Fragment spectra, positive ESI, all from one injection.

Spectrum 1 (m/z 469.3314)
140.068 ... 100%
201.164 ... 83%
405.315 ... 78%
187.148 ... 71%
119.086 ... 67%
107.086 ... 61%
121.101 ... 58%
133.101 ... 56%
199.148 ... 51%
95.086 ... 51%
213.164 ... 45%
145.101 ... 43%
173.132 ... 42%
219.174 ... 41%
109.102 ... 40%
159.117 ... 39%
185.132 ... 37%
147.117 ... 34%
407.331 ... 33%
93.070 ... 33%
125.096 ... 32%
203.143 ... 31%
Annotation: Composition C30H45O4+; not identified further. RT = 4.1 min.
Annotated peaks: 93.070 = C7H9+; 95.086 = C7H11+; 107.086 = C8H11+; 109.102 = C8H13+; 119.086 = C9H11+; 125.096 = C8H13O+; 145.101 = C11H13+; 147.117 = C11H15+; 159.117 = C12H15+; 173.132 = C13H17+; 185.132 = C14H17+; 187.148 = C14H19+; 199.148 = C15H19+; 201.164 = C15H21+; 203.143 = C14H19O+; 213.164 = C16H21+; 219.174 = C15H23O+; 405.315 = C29H41O+ (loss of CH2O2 + H2O); 407.331 = C29H43O+ (loss of CH2O3)

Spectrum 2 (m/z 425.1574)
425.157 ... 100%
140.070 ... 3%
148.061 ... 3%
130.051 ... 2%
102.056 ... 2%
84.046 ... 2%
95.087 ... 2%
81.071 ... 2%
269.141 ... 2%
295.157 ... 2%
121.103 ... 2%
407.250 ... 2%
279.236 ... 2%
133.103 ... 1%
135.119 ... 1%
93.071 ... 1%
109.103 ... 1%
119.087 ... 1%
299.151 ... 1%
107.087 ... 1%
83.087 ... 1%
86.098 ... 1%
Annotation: Small ions: 119.087 C9H11+, 86.098 C5H12N+. Formula: undetermined. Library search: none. RT = 4.2 min

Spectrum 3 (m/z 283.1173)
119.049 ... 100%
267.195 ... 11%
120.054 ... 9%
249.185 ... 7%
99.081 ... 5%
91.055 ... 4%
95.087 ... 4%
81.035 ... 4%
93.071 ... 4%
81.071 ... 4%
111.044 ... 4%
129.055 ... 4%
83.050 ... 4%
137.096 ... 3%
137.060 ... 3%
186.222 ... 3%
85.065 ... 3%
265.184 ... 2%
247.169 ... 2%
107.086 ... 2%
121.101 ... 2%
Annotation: Ion formula probably C14H19O6+. The call may need more than this one scan. RT = 4.2 min.
Annotated peaks: 91.055 = C7H7+; 99.081 = C6H11O+; 119.049 = C8H7O+

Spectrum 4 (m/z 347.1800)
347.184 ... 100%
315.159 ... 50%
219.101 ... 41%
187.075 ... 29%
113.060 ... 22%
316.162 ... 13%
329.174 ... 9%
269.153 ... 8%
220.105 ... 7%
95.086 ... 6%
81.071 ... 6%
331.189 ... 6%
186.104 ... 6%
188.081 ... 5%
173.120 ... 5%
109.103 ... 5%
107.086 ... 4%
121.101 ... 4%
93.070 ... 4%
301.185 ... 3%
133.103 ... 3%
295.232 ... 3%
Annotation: Small ions: 107.086 C8H11+, 95.086 C7H11+, 93.070 C7H9+. Formula: undetermined. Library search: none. RT = 4.2 min

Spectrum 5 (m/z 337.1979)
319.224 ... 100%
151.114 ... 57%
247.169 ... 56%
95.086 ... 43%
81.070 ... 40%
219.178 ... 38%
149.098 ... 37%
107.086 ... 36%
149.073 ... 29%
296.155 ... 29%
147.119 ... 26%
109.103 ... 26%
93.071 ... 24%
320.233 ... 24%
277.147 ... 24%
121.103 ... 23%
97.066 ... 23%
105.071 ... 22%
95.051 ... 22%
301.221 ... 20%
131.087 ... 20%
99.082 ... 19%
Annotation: Mass differences fit HCl to 301.221. Small ions: 107.086 C8H11+, 95.086 C7H11+, 81.070 C6H9+. Formula: undetermined. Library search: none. RT = 4.2 min

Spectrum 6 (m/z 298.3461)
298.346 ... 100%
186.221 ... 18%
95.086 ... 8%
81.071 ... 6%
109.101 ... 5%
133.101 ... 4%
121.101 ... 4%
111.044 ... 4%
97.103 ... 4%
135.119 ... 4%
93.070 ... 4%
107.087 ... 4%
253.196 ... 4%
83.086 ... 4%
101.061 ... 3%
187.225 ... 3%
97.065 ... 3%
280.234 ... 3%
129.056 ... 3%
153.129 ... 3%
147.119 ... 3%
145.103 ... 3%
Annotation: Composition C20H44N+; not identified further. This scan alone may not settle the call. RT = 4.2 min

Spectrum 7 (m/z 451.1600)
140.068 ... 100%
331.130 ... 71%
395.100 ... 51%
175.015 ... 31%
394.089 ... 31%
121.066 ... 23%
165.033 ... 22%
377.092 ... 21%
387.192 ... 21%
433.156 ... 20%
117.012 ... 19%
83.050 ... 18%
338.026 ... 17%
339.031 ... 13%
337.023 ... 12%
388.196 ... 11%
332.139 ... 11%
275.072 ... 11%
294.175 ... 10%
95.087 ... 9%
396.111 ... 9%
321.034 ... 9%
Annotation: Mass differences fit C4H8 to 395.100. Small ions: 83.050 C5H7O+. Formula: undetermined. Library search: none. RT = 4.2 min

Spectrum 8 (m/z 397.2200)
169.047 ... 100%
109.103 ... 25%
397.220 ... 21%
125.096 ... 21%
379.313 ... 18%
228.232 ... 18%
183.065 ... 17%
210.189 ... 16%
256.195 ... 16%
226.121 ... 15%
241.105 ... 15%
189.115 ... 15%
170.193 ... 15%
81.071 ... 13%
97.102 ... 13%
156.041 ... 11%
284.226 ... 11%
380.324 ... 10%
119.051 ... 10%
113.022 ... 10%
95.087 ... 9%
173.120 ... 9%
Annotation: Small ions: 97.102 C7H13+. Formula: undetermined. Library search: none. RT = 4.3 min

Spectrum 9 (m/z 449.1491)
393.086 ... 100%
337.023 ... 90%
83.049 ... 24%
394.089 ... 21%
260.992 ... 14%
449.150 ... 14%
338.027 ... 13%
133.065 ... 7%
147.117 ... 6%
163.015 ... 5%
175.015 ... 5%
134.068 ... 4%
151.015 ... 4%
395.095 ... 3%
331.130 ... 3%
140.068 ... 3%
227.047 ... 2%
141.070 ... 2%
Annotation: Tentatively CC(C)(C)c1ccc(OP2(=O)OCC3(COP(=O)(O)OC3)CO2)c(C(C)(C)C)c1 (C19H30O8P2, [M+H]+). RT = 4.3 min.
Annotated peaks: 83.049 = C5H7O+; 133.065 = C9H9O+; 147.117 = C11H15+; 163.015 = C5H8O4P+; 175.015 = C6H8O4P+; 260.992 = C5H11O8P2+; 337.023 = C11H15O8P2+; 393.086 = C15H23O8P2+ (loss of C4H8); 449.150 = C19H31O8P2+ precursor
Possible structures for C19H30O8P2 [M+H]+ (probability): CC(C)(C)c1ccc(OP2(=O)OCC3(COP(=O)(O)OC3)CO2)c(C(C)(C)C)c1: 54%; not listed: 46%

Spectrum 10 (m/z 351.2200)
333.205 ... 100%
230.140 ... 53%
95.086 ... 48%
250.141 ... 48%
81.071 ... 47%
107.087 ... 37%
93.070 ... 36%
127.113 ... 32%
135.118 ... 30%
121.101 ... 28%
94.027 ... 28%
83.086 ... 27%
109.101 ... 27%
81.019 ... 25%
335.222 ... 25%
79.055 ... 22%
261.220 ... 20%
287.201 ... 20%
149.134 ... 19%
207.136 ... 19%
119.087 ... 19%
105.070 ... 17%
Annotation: Small ions: 109.101 C8H13+, 105.070 C8H9+, 95.086 C7H11+, 93.070 C7H9+, 83.086 C6H11+, 81.071 C6H9+, 79.055 C6H7+. Formula: undetermined. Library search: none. RT = 4.3 min

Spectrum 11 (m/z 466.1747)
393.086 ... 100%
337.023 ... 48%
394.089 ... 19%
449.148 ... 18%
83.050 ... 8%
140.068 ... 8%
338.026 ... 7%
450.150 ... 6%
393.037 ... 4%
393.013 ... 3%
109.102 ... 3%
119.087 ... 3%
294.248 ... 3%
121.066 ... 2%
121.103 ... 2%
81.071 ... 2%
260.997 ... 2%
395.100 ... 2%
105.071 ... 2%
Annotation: Ion formula probably C19H34NO8P2+. Another ion of the same compound would help confirm this. RT = 4.3 min.
Annotated peaks: 83.050 = C5H7O+; 337.023 = C11H15O8P2+; 393.086 = C15H23O8P2+ (loss of C4H11N); 449.148 = C19H31O8P2+ (loss of NH3)

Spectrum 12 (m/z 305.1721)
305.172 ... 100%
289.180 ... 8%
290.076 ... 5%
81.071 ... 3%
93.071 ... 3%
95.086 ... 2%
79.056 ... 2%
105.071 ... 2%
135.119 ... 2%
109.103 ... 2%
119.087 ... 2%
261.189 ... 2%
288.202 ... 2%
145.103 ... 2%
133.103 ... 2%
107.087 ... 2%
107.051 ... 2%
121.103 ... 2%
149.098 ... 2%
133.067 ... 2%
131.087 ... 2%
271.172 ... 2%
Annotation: Ion formula probably C16H26NaO4+. Another ion of the same compound would help confirm this. RT = 4.3 min

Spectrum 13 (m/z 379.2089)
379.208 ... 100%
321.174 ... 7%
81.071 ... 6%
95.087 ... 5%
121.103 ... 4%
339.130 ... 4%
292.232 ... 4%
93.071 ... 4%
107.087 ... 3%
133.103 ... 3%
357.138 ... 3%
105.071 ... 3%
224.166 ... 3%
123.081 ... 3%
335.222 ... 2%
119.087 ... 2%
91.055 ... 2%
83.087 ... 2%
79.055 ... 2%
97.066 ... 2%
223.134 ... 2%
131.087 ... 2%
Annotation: Small ions: 131.087 C10H11+, 123.081 C8H11O+, 119.087 C9H11+, 105.071 C8H9+, 91.055 C7H7+, 81.071 C6H9+, 79.055 C6H7+. Formula: undetermined. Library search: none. RT = 4.3 min

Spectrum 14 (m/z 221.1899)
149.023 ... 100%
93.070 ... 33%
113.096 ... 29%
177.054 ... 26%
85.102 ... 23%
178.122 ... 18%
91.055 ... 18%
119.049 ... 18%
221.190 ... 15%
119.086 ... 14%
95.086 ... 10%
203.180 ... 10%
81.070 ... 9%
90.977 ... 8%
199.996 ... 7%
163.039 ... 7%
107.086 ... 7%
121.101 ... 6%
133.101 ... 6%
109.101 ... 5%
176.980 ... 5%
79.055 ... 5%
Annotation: Composition C15H25O+; not identified further. RT = 4.3 min

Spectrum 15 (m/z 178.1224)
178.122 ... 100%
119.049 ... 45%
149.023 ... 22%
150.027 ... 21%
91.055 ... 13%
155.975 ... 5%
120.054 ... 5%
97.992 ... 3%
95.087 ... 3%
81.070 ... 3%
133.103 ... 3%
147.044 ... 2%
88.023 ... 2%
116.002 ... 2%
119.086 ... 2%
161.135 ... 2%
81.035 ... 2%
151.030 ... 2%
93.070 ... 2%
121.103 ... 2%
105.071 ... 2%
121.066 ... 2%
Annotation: Composition C11H16NO+; not identified further. This scan alone may not settle the call. RT = 4.4 min.
Annotated peaks: 81.070 = C6H9+ (loss of C5H7NO); 91.055 = C7H7+ (loss of C4H9NO); 93.070 = C7H9+ (loss of C4H7NO); 119.049 = C8H7O+ (loss of C3H9N); 119.086 = C9H11+ (loss of C2H5NO); 178.122 = C11H16NO+ precursor

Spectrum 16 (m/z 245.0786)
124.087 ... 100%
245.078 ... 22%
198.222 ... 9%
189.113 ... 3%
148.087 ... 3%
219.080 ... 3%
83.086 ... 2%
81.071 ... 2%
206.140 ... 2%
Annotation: Ion formula probably C12H14NaO4+. Another ion of the same compound would help confirm this. RT = 4.4 min

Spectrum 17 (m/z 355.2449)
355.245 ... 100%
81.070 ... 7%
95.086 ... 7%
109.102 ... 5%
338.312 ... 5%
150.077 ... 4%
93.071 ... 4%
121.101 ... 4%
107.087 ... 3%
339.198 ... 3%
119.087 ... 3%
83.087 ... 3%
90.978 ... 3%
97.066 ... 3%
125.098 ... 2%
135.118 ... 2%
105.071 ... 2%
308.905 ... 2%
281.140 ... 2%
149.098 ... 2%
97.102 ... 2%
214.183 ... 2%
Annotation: Composition C18H36NaO5+; not identified further. Another ion of the same compound would help confirm this. RT = 4.4 min

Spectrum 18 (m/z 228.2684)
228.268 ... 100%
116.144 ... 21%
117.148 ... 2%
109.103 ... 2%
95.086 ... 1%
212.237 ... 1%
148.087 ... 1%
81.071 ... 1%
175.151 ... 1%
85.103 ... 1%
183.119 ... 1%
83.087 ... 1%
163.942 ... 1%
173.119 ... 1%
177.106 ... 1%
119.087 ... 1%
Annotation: Composition C15H34N+; not identified further. This scan alone may not settle the call. RT = 4.4 min.
Annotated peaks: 116.144 = C7H18N+; 212.237 = C14H30N+ (loss of CH4); 228.268 = C15H34N+ precursor

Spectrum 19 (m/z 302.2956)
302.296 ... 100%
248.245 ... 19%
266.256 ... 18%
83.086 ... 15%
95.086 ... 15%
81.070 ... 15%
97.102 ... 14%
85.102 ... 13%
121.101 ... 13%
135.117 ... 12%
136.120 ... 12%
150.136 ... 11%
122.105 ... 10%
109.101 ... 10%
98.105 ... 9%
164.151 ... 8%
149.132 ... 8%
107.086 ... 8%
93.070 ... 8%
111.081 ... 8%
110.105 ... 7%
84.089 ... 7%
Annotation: Small ions: 97.102 C7H13+, 95.086 C7H11+, 93.070 C7H9+, 85.102 C6H13+, 83.086 C6H11+, 81.070 C6H9+. Formula: undetermined. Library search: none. RT = 4.4 min

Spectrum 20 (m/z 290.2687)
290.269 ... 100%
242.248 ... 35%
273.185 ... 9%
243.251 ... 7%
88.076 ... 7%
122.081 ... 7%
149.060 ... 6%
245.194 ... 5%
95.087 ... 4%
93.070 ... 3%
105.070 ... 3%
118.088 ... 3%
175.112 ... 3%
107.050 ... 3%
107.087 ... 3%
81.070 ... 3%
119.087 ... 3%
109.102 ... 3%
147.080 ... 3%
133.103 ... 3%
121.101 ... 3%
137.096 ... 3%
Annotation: Ion formula probably C16H36NO3+. This scan alone may not settle the call. RT = 4.4 min.
Annotated peaks: 81.070 = C6H9+; 88.076 = C4H10NO+; 93.070 = C7H9+; 105.070 = C8H9+; 109.102 = C8H13+; 122.081 = C4H12NO3+; 137.096 = C9H13O+; 242.248 = C15H32NO+ (loss of CH4O2); 290.269 = C16H36NO3+ precursor

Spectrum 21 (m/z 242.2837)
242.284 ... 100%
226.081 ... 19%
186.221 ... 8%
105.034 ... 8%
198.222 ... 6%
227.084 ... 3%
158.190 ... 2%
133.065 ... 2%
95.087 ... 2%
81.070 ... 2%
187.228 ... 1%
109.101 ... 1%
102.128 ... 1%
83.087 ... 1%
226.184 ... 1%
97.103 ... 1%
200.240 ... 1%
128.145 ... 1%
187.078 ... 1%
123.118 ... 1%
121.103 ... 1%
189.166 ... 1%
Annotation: Composition C16H36N+; not identified further. RT = 4.4 min

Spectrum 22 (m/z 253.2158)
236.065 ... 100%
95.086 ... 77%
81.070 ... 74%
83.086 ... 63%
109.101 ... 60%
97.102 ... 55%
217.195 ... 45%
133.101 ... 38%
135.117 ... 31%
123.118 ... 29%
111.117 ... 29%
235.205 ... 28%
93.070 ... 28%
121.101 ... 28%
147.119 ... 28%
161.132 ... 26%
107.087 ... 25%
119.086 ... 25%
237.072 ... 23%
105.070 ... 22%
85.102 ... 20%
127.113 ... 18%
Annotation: Composition C16H29O2+; not identified further. RT = 4.4 min.
Annotated peaks: 81.070 = C6H9+; 83.086 = C6H11+; 85.102 = C6H13+; 93.070 = C7H9+; 95.086 = C7H11+; 97.102 = C7H13+; 105.070 = C8H9+; 109.101 = C8H13+; 111.117 = C8H15+; 119.086 = C9H11+; 217.195 = C16H25+ (loss of 2 H2O); 235.205 = C16H27O+ (loss of H2O)

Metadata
Study organism: Homo sapiens
Mass spectrometer: Q Exactive
Preparation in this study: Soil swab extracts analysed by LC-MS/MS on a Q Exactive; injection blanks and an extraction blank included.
Time: 14 days since placement
Treatment: corpse decomposition
Health: post rupture
Setting: pine forest
Material: soil beneath corpse left hip
Title: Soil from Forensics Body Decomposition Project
Keywords: Corpse, Swab, Decomposition
